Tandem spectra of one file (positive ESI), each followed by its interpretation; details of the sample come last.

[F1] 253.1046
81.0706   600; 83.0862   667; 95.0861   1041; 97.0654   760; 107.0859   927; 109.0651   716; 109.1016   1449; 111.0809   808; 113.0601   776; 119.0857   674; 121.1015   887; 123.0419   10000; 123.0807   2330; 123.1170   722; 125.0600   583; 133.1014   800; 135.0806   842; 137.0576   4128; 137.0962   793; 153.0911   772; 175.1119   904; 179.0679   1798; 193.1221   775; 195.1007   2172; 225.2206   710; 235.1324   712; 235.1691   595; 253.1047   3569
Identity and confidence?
Ion formula probably C11H18NaO5+. Confidence 0.56. Observed at 6.8 min.
Peaks:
  m/z 81.0706 C6H9+ (loss of C5H9NaO5)
  m/z 83.0862 C6H11+ (loss of C5H7NaO5)
  m/z 95.0861 C7H11+ (loss of C4H7NaO5)
  m/z 97.0654 C6H9O+ (loss of C5H9NaO4)
  m/z 107.0859 C8H11+ (loss of C3H7NaO5)
  m/z 109.0651 C7H9O+ (loss of C4H9NaO4)
  m/z 109.1016 C8H13+ (loss of C3H5NaO5)
  m/z 111.0809 C7H11O+ (loss of C4H7NaO4)
  m/z 113.0601 C6H9O2+ (loss of C5H9NaO3)
  m/z 119.0857 C9H11+ (loss of C2H7NaO5)
  m/z 125.0600 C7H9O2+ (loss of C4H9NaO3)
  m/z 133.1014 C10H13+ (loss of CH5NaO5)
  m/z 135.0806 C9H11O+ (loss of C2H7NaO4)
  m/z 153.0911 C9H13O2+ (loss of C2H5NaO3)
  m/z 179.0679 C8H12NaO3+ (loss of C3H6O2)
  m/z 195.1007 C9H16NaO3+ (loss of C2H2O2)
  m/z 253.1047 precursor

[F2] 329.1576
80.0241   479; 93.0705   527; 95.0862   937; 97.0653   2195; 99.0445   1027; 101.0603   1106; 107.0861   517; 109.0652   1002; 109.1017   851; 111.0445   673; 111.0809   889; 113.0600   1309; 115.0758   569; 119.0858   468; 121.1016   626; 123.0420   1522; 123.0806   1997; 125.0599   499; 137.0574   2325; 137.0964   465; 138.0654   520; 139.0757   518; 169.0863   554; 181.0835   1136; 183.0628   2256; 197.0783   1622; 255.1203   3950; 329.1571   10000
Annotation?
Ion formula probably C14H26NaO7+. Another ion of the same compound would help confirm this. Confidence 0.84. Observed at 6.8 min.
Peaks:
  m/z 93.0705 C7H9+
  m/z 95.0862 C7H11+
  m/z 97.0653 C6H9O+
  m/z 99.0445 C5H7O2+
  m/z 101.0603 C5H9O2+
  m/z 107.0861 C8H11+
  m/z 109.0652 C7H9O+
  m/z 109.1017 C8H13+
  m/z 111.0445 C6H7O2+
  m/z 111.0809 C7H11O+
  m/z 113.0600 C6H9O2+
  m/z 115.0758 C6H11O2+
  m/z 119.0858 C9H11+
  m/z 125.0599 C7H9O2+
  m/z 139.0757 C8H11O2+ (loss of C6H15NaO5)
  m/z 169.0863 C9H13O3+ (loss of C5H13NaO4)
  m/z 181.0835 C8H14NaO3+ (loss of C6H12O4)
  m/z 183.0628 C7H12NaO4+ (loss of C7H14O3)
  m/z 197.0783 C8H14NaO4+ (loss of C6H12O3)
  m/z 255.1203 C11H20NaO5+ (loss of C3H6O2)
  m/z 329.1571 precursor

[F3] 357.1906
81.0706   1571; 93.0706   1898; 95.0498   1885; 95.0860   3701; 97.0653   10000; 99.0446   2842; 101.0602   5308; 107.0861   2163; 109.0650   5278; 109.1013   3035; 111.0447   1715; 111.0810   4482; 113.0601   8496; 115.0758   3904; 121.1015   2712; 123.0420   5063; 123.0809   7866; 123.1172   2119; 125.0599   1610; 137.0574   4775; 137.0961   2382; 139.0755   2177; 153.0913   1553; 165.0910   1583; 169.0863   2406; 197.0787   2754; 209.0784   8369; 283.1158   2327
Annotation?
Small ions: 125.0599 C7H9O2+, 115.0758 C6H11O2+, 113.0601 C6H9O2+, 111.0810 C7H11O+, 111.0447 C6H7O2+, 109.1013 C8H13+, 109.0650 C7H9O+, 107.0861 C8H11+, 101.0602 C5H9O2+, 99.0446 C5H7O2+, 97.0653 C6H9O+, 95.0860 C7H11+, 95.0498 C6H7O+, 93.0706 C7H9+, 81.0706 C6H9+. Observed at 6.8 min.

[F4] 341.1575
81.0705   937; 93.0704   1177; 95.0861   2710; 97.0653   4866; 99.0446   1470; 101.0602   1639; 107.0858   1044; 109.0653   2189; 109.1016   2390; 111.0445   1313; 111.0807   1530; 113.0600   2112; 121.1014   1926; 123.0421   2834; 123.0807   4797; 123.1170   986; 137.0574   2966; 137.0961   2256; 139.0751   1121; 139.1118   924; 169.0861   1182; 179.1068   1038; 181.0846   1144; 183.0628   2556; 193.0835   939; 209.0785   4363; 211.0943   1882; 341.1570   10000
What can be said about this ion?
Ion C15H26NaO7+, likely [M+Na]+ of C15H26O7; structure open. Confidence 0.75. Observed at 6.8 min.
Peaks:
  m/z 81.0705 C6H9+
  m/z 93.0704 C7H9+
  m/z 95.0861 C7H11+
  m/z 97.0653 C6H9O+
  m/z 99.0446 C5H7O2+
  m/z 101.0602 C5H9O2+
  m/z 107.0858 C8H11+
  m/z 109.0653 C7H9O+
  m/z 109.1016 C8H13+
  m/z 111.0445 C6H7O2+
  m/z 111.0807 C7H11O+
  m/z 113.0600 C6H9O2+
  m/z 139.0751 C8H11O2+
  m/z 139.1118 C9H15O+
  m/z 169.0861 C9H13O3+ (loss of C6H13NaO4)
  m/z 179.1068 C11H15O2+ (loss of C4H11NaO5)
  m/z 181.0846 C8H14NaO3+ (loss of C7H12O4)
  m/z 183.0628 C7H12NaO4+ (loss of C8H14O3)
  m/z 193.0835 C9H14NaO3+ (loss of C6H12O4)
  m/z 209.0785 C9H14NaO4+ (loss of C6H12O3)
  m/z 211.0943 C9H16NaO4+ (loss of C6H10O3)
  m/z 341.1570 precursor

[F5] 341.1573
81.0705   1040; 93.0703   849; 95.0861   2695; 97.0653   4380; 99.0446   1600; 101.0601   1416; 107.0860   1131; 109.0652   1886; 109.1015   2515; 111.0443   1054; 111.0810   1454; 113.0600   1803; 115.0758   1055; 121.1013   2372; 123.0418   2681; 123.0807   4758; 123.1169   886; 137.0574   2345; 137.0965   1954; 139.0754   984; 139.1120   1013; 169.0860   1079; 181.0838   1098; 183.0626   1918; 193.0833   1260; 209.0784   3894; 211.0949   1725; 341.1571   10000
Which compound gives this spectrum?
Ion C15H26NaO7+, likely [M+Na]+ of C15H26O7; structure open. Confidence 0.75. Observed at 6.9 min.
Peaks:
  m/z 81.0705 C6H9+
  m/z 93.0703 C7H9+
  m/z 95.0861 C7H11+
  m/z 97.0653 C6H9O+
  m/z 99.0446 C5H7O2+
  m/z 101.0601 C5H9O2+
  m/z 107.0860 C8H11+
  m/z 109.0652 C7H9O+
  m/z 109.1015 C8H13+
  m/z 111.0443 C6H7O2+
  m/z 111.0810 C7H11O+
  m/z 113.0600 C6H9O2+
  m/z 115.0758 C6H11O2+
  m/z 139.0754 C8H11O2+
  m/z 139.1120 C9H15O+
  m/z 169.0860 C9H13O3+ (loss of C6H13NaO4)
  m/z 181.0838 C8H14NaO3+ (loss of C7H12O4)
  m/z 183.0626 C7H12NaO4+ (loss of C8H14O3)
  m/z 193.0833 C9H14NaO3+ (loss of C6H12O4)
  m/z 209.0784 C9H14NaO4+ (loss of C6H12O3)
  m/z 211.0949 C9H16NaO4+ (loss of C6H10O3)
  m/z 341.1571 precursor

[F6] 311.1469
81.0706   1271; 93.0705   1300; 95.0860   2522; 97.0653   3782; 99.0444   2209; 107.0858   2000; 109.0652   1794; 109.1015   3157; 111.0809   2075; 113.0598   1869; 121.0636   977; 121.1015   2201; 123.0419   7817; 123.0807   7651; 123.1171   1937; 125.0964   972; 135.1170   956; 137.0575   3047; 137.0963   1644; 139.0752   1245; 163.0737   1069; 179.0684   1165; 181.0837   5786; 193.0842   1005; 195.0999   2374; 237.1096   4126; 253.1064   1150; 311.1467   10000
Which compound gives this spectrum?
Ion C14H24NaO6+, likely [M+Na]+ of C14H24O6; structure open. Confidence 0.70. Observed at 6.9 min.
Peaks:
  m/z 81.0706 C6H9+
  m/z 93.0705 C7H9+
  m/z 95.0860 C7H11+
  m/z 97.0653 C6H9O+
  m/z 99.0444 C5H7O2+
  m/z 107.0858 C8H11+
  m/z 109.0652 C7H9O+
  m/z 109.1015 C8H13+
  m/z 111.0809 C7H11O+
  m/z 113.0598 C6H9O2+ (loss of C8H15NaO4)
  m/z 121.0636 C6H10NaO+ (loss of C8H14O5)
  m/z 125.0964 C8H13O+ (loss of C6H11NaO5)
  m/z 135.1170 C10H15+ (loss of C4H9NaO6)
  m/z 139.0752 C8H11O2+ (loss of C6H13NaO4)
  m/z 163.0737 C8H12NaO2+ (loss of C6H12O4)
  m/z 179.0684 C8H12NaO3+ (loss of C6H12O3)
  m/z 181.0837 C8H14NaO3+ (loss of C6H10O3)
  m/z 193.0842 C9H14NaO3+ (loss of C5H10O3)
  m/z 195.0999 C9H16NaO3+ (loss of C5H8O3)
  m/z 253.1064 C11H18NaO5+ (loss of C3H6O)
  m/z 311.1467 precursor

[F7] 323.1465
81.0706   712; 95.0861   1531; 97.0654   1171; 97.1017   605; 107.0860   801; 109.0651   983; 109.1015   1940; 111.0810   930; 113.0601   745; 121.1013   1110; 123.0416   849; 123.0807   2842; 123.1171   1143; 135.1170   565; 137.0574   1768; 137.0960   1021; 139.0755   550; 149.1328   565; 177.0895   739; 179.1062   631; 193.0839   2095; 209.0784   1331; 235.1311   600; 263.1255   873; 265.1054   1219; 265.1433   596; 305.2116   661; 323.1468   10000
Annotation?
Ion C15H24NaO6+, likely [M+Na]+ of C15H24O6; structure open. Confidence 0.90. Observed at 6.8 min.
Peaks:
  m/z 81.0706 C6H9+
  m/z 95.0861 C7H11+
  m/z 97.0654 C6H9O+
  m/z 97.1017 C7H13+
  m/z 107.0860 C8H11+
  m/z 109.0651 C7H9O+
  m/z 109.1015 C8H13+
  m/z 111.0810 C7H11O+
  m/z 113.0601 C6H9O2+
  m/z 135.1170 C10H15+ (loss of C5H9NaO6)
  m/z 139.0755 C8H11O2+ (loss of C7H13NaO4)
  m/z 149.1328 C11H17+ (loss of C4H7NaO6)
  m/z 177.0895 C9H14NaO2+ (loss of C6H10O4)
  m/z 193.0839 C9H14NaO3+ (loss of C6H10O3)
  m/z 209.0784 C9H14NaO4+ (loss of C6H10O2)
  m/z 235.1311 C12H20NaO3+ (loss of C3H4O3)
  m/z 263.1255 C13H20NaO4+ (loss of C2H4O2)
  m/z 265.1054 C12H18NaO5+ (loss of C3H6O)
  m/z 323.1468 precursor

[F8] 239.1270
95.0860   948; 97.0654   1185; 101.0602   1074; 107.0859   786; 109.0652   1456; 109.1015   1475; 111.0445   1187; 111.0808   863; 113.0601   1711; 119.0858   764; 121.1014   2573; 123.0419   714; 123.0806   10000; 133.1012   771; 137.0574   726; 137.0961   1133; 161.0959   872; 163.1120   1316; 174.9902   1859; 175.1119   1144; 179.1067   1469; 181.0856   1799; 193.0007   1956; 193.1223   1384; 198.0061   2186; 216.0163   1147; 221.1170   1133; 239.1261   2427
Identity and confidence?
Ion C13H19O4+, likely [M+H]+ of C13H18O4; structure open. Confidence 0.83. Observed at 6.8 min.
Peaks:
  m/z 95.0860 C7H11+ (loss of C6H8O4)
  m/z 97.0654 C6H9O+ (loss of C7H10O3)
  m/z 101.0602 C5H9O2+ (loss of C8H10O2)
  m/z 107.0859 C8H11+ (loss of C5H8O4)
  m/z 109.0652 C7H9O+ (loss of C6H10O3)
  m/z 109.1015 C8H13+ (loss of C5H6O4)
  m/z 111.0445 C6H7O2+ (loss of C7H12O2)
  m/z 111.0808 C7H11O+ (loss of C6H8O3)
  m/z 113.0601 C6H9O2+ (loss of C7H10O2)
  m/z 119.0858 C9H11+ (loss of C4H8O4)
  m/z 133.1012 C10H13+ (loss of C3H6O4)
  m/z 161.0959 C11H13O+ (loss of C2H6O3)
  m/z 163.1120 C11H15O+ (loss of C2H4O3)
  m/z 175.1119 C12H15O+ (loss of CH2O2 + H2O)
  m/z 179.1067 C11H15O2+ (loss of C2H4O2)
  m/z 193.1223 C12H17O2+ (loss of CH2O2)
  m/z 239.1261 precursor

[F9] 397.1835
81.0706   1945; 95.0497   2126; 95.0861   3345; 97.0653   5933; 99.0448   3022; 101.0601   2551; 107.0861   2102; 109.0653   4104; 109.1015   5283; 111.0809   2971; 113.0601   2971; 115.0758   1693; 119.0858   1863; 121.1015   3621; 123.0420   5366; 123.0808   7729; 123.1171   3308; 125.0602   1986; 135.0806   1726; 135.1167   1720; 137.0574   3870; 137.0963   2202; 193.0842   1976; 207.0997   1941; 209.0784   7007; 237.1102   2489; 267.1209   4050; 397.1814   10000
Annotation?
Small ions: 135.0806 C9H11O+, 125.0602 C7H9O2+, 119.0858 C9H11+, 115.0758 C6H11O2+, 113.0601 C6H9O2+, 111.0809 C7H11O+, 109.1015 C8H13+, 109.0653 C7H9O+, 107.0861 C8H11+, 101.0601 C5H9O2+, 99.0448 C5H7O2+, 97.0653 C6H9O+, 95.0861 C7H11+, 95.0497 C6H7O+, 81.0706 C6H9+. Observed at 6.8 min.

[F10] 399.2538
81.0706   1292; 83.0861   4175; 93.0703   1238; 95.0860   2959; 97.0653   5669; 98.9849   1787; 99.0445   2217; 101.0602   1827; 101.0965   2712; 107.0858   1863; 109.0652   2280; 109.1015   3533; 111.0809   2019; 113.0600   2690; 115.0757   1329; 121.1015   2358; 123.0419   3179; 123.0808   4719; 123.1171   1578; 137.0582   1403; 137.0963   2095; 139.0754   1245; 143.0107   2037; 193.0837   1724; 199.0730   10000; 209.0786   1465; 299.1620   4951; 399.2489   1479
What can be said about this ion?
Small ions: 115.0757 C6H11O2+, 113.0600 C6H9O2+, 111.0809 C7H11O+, 109.1015 C8H13+, 109.0652 C7H9O+, 107.0858 C8H11+, 101.0965 C6H13O+, 101.0602 C5H9O2+, 99.0445 C5H7O2+, 97.0653 C6H9O+, 95.0860 C7H11+, 93.0703 C7H9+, 83.0861 C6H11+, 81.0706 C6H9+. Observed at 6.8 min.

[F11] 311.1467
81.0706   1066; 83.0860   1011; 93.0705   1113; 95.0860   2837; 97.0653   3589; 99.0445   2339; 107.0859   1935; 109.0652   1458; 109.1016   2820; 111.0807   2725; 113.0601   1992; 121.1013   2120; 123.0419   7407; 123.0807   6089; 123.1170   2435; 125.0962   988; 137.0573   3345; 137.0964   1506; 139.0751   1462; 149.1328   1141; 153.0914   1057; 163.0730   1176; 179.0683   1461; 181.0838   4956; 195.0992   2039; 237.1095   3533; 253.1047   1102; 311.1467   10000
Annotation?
Ion C14H24NaO6+, likely [M+Na]+ of C14H24O6; structure open. Confidence 0.70. Observed at 6.8 min.
Peaks:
  m/z 81.0706 C6H9+
  m/z 83.0860 C6H11+
  m/z 93.0705 C7H9+
  m/z 95.0860 C7H11+
  m/z 97.0653 C6H9O+
  m/z 99.0445 C5H7O2+
  m/z 107.0859 C8H11+
  m/z 109.0652 C7H9O+
  m/z 109.1016 C8H13+
  m/z 111.0807 C7H11O+
  m/z 113.0601 C6H9O2+ (loss of C8H15NaO4)
  m/z 125.0962 C8H13O+ (loss of C6H11NaO5)
  m/z 139.0751 C8H11O2+ (loss of C6H13NaO4)
  m/z 149.1328 C11H17+ (loss of C3H7NaO6)
  m/z 153.0914 C9H13O2+ (loss of C5H11NaO4)
  m/z 163.0730 C8H12NaO2+ (loss of C6H12O4)
  m/z 179.0683 C8H12NaO3+ (loss of C6H12O3)
  m/z 181.0838 C8H14NaO3+ (loss of C6H10O3)
  m/z 195.0992 C9H16NaO3+ (loss of C5H8O3)
  m/z 253.1047 C11H18NaO5+ (loss of C3H6O)
  m/z 311.1467 precursor

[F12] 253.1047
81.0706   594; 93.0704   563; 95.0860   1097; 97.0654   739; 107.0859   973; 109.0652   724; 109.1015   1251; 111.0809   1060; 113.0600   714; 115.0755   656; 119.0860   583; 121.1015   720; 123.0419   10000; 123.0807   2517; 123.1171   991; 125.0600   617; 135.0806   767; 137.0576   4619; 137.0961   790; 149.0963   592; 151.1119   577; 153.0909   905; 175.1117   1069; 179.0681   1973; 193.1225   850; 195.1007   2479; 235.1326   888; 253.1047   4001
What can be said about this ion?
Ion formula probably C11H18NaO5+. Confidence 0.56. Observed at 6.9 min.
Peaks:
  m/z 81.0706 C6H9+ (loss of C5H9NaO5)
  m/z 93.0704 C7H9+ (loss of C4H9NaO5)
  m/z 95.0860 C7H11+ (loss of C4H7NaO5)
  m/z 97.0654 C6H9O+ (loss of C5H9NaO4)
  m/z 107.0859 C8H11+ (loss of C3H7NaO5)
  m/z 109.0652 C7H9O+ (loss of C4H9NaO4)
  m/z 109.1015 C8H13+ (loss of C3H5NaO5)
  m/z 111.0809 C7H11O+ (loss of C4H7NaO4)
  m/z 113.0600 C6H9O2+ (loss of C5H9NaO3)
  m/z 115.0755 C6H11O2+ (loss of C5H7NaO3)
  m/z 119.0860 C9H11+ (loss of C2H7NaO5)
  m/z 125.0600 C7H9O2+ (loss of C4H9NaO3)
  m/z 135.0806 C9H11O+ (loss of C2H7NaO4)
  m/z 149.0963 C10H13O+ (loss of CH5NaO4)
  m/z 151.1119 C10H15O+ (loss of CH3NaO4)
  m/z 153.0909 C9H13O2+ (loss of C2H5NaO3)
  m/z 179.0681 C8H12NaO3+ (loss of C3H6O2)
  m/z 195.1007 C9H16NaO3+ (loss of C2H2O2)
  m/z 253.1047 precursor

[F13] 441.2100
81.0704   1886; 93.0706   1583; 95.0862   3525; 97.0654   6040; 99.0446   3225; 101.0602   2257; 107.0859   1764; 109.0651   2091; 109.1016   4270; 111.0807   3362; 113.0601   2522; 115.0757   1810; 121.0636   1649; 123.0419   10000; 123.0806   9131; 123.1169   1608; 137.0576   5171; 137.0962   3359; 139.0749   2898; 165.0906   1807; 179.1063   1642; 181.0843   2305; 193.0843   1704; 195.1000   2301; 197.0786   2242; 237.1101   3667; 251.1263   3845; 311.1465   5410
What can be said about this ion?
Small ions: 115.0757 C6H11O2+, 113.0601 C6H9O2+, 111.0807 C7H11O+, 109.1016 C8H13+, 109.0651 C7H9O+, 107.0859 C8H11+, 101.0602 C5H9O2+, 99.0446 C5H7O2+, 97.0654 C6H9O+, 95.0862 C7H11+, 93.0706 C7H9+, 81.0704 C6H9+. Observed at 6.8 min.

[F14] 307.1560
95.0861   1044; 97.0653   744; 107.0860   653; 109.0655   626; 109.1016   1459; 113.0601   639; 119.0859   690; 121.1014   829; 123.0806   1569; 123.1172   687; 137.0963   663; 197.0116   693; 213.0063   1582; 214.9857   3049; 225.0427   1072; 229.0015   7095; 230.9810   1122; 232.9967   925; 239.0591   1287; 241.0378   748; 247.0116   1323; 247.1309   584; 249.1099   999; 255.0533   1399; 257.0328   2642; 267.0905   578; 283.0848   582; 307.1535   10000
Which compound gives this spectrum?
Small ions: 119.0859 C9H11+, 113.0601 C6H9O2+, 109.1016 C8H13+, 109.0655 C7H9O+, 107.0860 C8H11+, 97.0653 C6H9O+, 95.0861 C7H11+. Observed at 6.9 min.

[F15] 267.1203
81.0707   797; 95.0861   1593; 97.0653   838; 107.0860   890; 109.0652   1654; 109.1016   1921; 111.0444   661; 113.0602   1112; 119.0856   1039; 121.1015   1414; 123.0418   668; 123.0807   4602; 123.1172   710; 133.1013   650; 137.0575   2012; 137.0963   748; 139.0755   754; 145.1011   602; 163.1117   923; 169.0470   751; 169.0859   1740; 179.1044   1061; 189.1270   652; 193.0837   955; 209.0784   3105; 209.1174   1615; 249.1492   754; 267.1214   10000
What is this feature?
Ion C12H20NaO5+, likely [M+Na]+ of C12H20O5; structure open. Confidence 0.81. Observed at 6.8 min.
Peaks:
  m/z 81.0707 C6H9+ (loss of C6H11NaO5)
  m/z 95.0861 C7H11+ (loss of C5H9NaO5)
  m/z 97.0653 C6H9O+ (loss of C6H11NaO4)
  m/z 107.0860 C8H11+ (loss of C4H9NaO5)
  m/z 109.0652 C7H9O+ (loss of C5H11NaO4)
  m/z 109.1016 C8H13+ (loss of C4H7NaO5)
  m/z 111.0444 C6H7O2+ (loss of C6H13NaO3)
  m/z 113.0602 C6H9O2+ (loss of C6H11NaO3)
  m/z 119.0856 C9H11+ (loss of C3H9NaO5)
  m/z 133.1013 C10H13+ (loss of C2H7NaO5)
  m/z 139.0755 C8H11O2+ (loss of C4H9NaO3)
  m/z 145.1011 C11H13+ (loss of CH7NaO5)
  m/z 163.1117 C11H15O+ (loss of CH5NaO4)
  m/z 169.0470 C6H10NaO4+ (loss of C6H10O)
  m/z 169.0859 C9H13O3+ (loss of C3H7NaO2)
  m/z 179.1044 C9H16NaO2+ (loss of C3H4O3)
  m/z 193.0837 C9H14NaO3+ (loss of C3H6O2)
  m/z 209.0784 C9H14NaO4+ (loss of C3H6O)
  m/z 209.1174 C12H17O3+ (loss of H3NaO2)
  m/z 267.1214 precursor

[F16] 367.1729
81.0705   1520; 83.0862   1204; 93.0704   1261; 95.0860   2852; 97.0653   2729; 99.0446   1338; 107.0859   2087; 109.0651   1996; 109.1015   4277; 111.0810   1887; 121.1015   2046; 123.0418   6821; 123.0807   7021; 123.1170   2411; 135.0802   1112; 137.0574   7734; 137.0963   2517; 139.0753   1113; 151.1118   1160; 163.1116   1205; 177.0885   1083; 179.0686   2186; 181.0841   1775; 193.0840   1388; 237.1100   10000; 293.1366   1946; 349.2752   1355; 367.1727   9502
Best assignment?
Ion formula probably C17H28NaO7+. Confidence 0.76. Observed at 6.9 min.
Peaks:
  m/z 81.0705 C6H9+
  m/z 83.0862 C6H11+
  m/z 93.0704 C7H9+
  m/z 95.0860 C7H11+
  m/z 97.0653 C6H9O+
  m/z 99.0446 C5H7O2+
  m/z 107.0859 C8H11+
  m/z 109.0651 C7H9O+
  m/z 109.1015 C8H13+
  m/z 111.0810 C7H11O+
  m/z 135.0802 C9H11O+
  m/z 139.0753 C8H11O2+
  m/z 151.1118 C10H15O+
  m/z 163.1116 C11H15O+
  m/z 177.0885 C9H14NaO2+ (loss of C8H14O5)
  m/z 179.0686 C8H12NaO3+ (loss of C9H16O4)
  m/z 181.0841 C8H14NaO3+ (loss of C9H14O4)
  m/z 193.0840 C9H14NaO3+ (loss of C8H14O4)
  m/z 237.1100 C11H18NaO4+ (loss of C6H10O3)
  m/z 293.1366 C14H22NaO5+ (loss of C3H6O2)
  m/z 367.1727 precursor

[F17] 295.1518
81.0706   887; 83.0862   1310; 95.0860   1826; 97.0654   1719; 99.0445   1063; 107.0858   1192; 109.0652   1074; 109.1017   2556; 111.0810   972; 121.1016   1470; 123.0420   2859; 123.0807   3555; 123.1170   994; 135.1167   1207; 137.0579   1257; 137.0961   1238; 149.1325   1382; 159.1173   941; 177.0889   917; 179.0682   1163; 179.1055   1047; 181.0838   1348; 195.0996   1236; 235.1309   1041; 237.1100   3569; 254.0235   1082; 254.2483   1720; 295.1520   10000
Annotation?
Ion C14H24NaO5+, likely [M+Na]+ of C14H24O5; structure open. Confidence 0.74. Observed at 6.8 min.
Peaks:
  m/z 81.0706 C6H9+
  m/z 83.0862 C6H11+
  m/z 95.0860 C7H11+
  m/z 97.0654 C6H9O+ (loss of C8H15NaO4)
  m/z 99.0445 C5H7O2+ (loss of C9H17NaO3)
  m/z 107.0858 C8H11+ (loss of C6H13NaO5)
  m/z 109.0652 C7H9O+ (loss of C7H15NaO4)
  m/z 109.1017 C8H13+ (loss of C6H11NaO5)
  m/z 111.0810 C7H11O+ (loss of C7H13NaO4)
  m/z 135.1167 C10H15+ (loss of C4H9NaO5)
  m/z 149.1325 C11H17+ (loss of C3H7NaO5)
  m/z 159.1173 C12H15+ (loss of C2H9NaO5)
  m/z 177.0889 C9H14NaO2+ (loss of C5H10O3)
  m/z 179.0682 C8H12NaO3+ (loss of C6H12O2)
  m/z 179.1055 C9H16NaO2+ (loss of C5H8O3)
  m/z 181.0838 C8H14NaO3+ (loss of C6H10O2)
  m/z 195.0996 C9H16NaO3+ (loss of C5H8O2)
  m/z 235.1309 C12H20NaO3+ (loss of C2H4O2)
  m/z 237.1100 C11H18NaO4+ (loss of C3H6O)
  m/z 295.1520 precursor

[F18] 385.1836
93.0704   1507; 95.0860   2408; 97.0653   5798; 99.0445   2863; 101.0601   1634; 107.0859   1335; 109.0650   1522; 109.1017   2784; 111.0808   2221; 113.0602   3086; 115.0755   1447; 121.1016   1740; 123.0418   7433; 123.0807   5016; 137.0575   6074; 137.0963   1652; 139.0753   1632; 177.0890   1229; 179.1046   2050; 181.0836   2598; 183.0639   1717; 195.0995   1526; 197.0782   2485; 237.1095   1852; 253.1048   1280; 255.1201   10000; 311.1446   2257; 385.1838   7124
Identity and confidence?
Ion formula probably C17H30NaO8+. Another ion of the same compound would help confirm this. Confidence 0.69. Observed at 6.9 min.
Peaks:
  m/z 93.0704 C7H9+
  m/z 95.0860 C7H11+
  m/z 97.0653 C6H9O+
  m/z 99.0445 C5H7O2+
  m/z 101.0601 C5H9O2+
  m/z 107.0859 C8H11+
  m/z 109.0650 C7H9O+
  m/z 109.1017 C8H13+
  m/z 111.0808 C7H11O+
  m/z 113.0602 C6H9O2+
  m/z 115.0755 C6H11O2+
  m/z 139.0753 C8H11O2+
  m/z 177.0890 C9H14NaO2+
  m/z 179.1046 C9H16NaO2+
  m/z 181.0836 C8H14NaO3+
  m/z 183.0639 C7H12NaO4+
  m/z 195.0995 C9H16NaO3+ (loss of C8H14O5)
  m/z 197.0782 C8H14NaO4+ (loss of C9H16O4)
  m/z 253.1048 C11H18NaO5+ (loss of C6H12O3)
  m/z 385.1838 precursor

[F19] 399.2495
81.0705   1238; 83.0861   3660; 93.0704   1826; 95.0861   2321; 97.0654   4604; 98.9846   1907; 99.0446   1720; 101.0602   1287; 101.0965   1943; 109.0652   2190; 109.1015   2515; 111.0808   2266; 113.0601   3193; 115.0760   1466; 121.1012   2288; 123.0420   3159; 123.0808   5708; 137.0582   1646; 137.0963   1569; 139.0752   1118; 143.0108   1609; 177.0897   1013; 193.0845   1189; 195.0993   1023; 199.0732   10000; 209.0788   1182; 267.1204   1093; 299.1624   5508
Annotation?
[M+H]+ of C18H39O7P; probably Tri(butoxyethyl)phosphate, CCCCOCCOP(=O)(OCCOCCCC)OCCOCCCC or a near isomer. A better scan would help confirm this. Confidence 0.75. Observed at 6.9 min.
Possible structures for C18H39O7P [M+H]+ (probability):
  Tri(butoxyethyl)phosphate, CCCCOCCOP(=O)(OCCOCCCC)OCCOCCCC, p=0.44
  tris[2-(2-methylpropoxy)ethyl] phosphate, CC(C)COCCOP(=O)(OCCOCC(C)C)OCCOCC(C)C, p=0.03
  other, p=0.53
Peaks:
  m/z 81.0705 C6H9+
  m/z 83.0861 C6H11+
  m/z 93.0704 C7H9+
  m/z 95.0861 C7H11+
  m/z 97.0654 C6H9O+
  m/z 98.9846 H4O4P+
  m/z 99.0446 C5H7O2+
  m/z 101.0602 C5H9O2+
  m/z 101.0965 C6H13O+
  m/z 109.0652 C7H9O+
  m/z 109.1015 C8H13+
  m/z 111.0808 C7H11O+
  m/z 113.0601 C6H9O2+
  m/z 115.0760 C6H11O2+
  m/z 139.0752 C8H11O2+
  m/z 143.0108 C2H8O5P+
  m/z 199.0732 C6H16O5P+
  m/z 299.1624 C12H28O6P+ (loss of C6H12O)

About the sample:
Acquired on: Q Exactive
Study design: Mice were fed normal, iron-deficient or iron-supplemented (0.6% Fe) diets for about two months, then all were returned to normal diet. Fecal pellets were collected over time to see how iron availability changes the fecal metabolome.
Run type: blank
Method: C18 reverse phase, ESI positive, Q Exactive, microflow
Dataset: 09182020 Mouse diet study microflow
Keywords: feeding study, iron overload, iron deficiency, metals, iron
